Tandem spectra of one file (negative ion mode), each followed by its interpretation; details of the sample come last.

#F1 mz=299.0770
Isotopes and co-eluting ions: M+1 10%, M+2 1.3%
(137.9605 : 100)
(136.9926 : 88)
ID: Tentative composition C13H15O8-. May be an in-source fragment. Much of the strong signal is not assigned to this ion. RT = 34.6 min Energy setting: 35.

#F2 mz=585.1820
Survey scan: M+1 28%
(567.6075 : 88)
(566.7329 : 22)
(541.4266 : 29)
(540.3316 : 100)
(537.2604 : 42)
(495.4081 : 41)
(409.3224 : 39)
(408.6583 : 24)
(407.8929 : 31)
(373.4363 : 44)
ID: Tentative composition C26H33O15-. Much of the strong signal is not assigned to this ion. RT = 34.7 min Energy setting: 35.

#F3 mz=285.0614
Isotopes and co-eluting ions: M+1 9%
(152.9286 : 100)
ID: Tentative composition C12H13O8-. This scan alone may not settle the call. Much of the strong signal is not assigned to this ion. RT = 35.4 min Energy setting: 35.

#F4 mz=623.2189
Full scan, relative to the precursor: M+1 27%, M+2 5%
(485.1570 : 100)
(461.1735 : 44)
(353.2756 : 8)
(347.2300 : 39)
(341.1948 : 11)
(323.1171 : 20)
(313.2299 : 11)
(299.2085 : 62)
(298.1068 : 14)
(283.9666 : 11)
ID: Formula candidates: C20H40N4O16P- (94% of fragment height). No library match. RT = 34.6 min Energy setting: 35.

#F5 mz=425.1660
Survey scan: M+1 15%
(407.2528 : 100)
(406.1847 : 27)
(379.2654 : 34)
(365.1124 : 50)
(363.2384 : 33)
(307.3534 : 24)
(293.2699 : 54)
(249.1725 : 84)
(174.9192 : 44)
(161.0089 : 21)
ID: Tentative composition C17H29O12-. This scan alone may not settle the call. Much of the strong signal is not assigned to this ion. RT = 35.1 min Energy setting: 35.

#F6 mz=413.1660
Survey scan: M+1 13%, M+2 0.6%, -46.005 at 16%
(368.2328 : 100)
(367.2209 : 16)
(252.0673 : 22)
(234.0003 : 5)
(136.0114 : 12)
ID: Tentative composition C16H29O12-. This scan alone may not settle the call. Much of the strong signal is not assigned to this ion. RT = 33.9 min Energy setting: 35.

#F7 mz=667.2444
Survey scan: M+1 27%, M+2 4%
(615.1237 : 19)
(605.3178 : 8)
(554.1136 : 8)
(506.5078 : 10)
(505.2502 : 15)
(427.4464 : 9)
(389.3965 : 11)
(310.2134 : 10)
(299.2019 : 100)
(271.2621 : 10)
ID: Formula candidates: C33H39N4O9S- (43% of fragment height). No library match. RT = 34.5 min Energy setting: 35.

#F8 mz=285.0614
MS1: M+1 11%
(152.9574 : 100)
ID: Ion formula C12H13O8-; adduct and structure open. This scan alone may not settle the call. Much of the strong signal is not assigned to this ion. RT = 35.4 min Energy setting: 35.

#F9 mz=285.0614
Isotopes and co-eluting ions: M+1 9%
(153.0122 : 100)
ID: Tentative composition C12H13O8-. This scan alone may not settle the call. Much of the strong signal is not assigned to this ion. RT = 35.4 min Energy setting: 35.

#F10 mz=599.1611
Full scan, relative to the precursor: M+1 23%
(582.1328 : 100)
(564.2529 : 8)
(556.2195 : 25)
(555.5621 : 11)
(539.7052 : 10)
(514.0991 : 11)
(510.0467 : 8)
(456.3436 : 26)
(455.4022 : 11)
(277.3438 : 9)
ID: Tentative composition C26H31O16-. This scan alone may not settle the call. RT = 34.7 min Energy setting: 35.

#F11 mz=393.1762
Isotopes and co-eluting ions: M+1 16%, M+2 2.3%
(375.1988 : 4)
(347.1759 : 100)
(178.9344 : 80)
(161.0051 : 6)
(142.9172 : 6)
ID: Tentative composition C17H29O10-. RT = 34.4 min Energy setting: 35.

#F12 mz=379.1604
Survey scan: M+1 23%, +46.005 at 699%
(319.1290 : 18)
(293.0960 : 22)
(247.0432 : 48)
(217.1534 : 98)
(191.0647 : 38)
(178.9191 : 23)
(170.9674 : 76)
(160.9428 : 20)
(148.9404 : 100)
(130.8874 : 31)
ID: Tentative composition C16H27O10-. This ion alone may not settle the call. Much of the strong signal is not assigned to this ion. RT = 35.4 min Energy setting: 35.

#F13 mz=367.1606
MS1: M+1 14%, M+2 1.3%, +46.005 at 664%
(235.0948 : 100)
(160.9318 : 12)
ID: Tentative composition C15H27O10-. This scan alone may not settle the call. Much of the strong signal is not assigned to this ion. RT = 34.0 min Energy setting: 35.

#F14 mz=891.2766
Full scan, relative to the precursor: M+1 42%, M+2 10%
(445.3096 : 100) C31H41O2-
ID: Tentative composition C38H51O24-. RT = 34.3 min Energy setting: 35.

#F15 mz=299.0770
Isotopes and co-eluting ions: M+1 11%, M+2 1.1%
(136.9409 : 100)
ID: Tentative composition C13H15O8-. May be an in-source fragment. Much of the strong signal is not assigned to this ion. RT = 34.6 min Energy setting: 35.

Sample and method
Listed for the study as a whole: Petroselinum crispum, blank sample
Instrument: LTQ-FT (Thermo Fisher Scientific)
Sample metadata: tissue: shoot; cultivar: Paramount; organism: Petroselinum crispum; treatment: cultivation shelf grown
Study: LC-MS analysis of parsley
Repository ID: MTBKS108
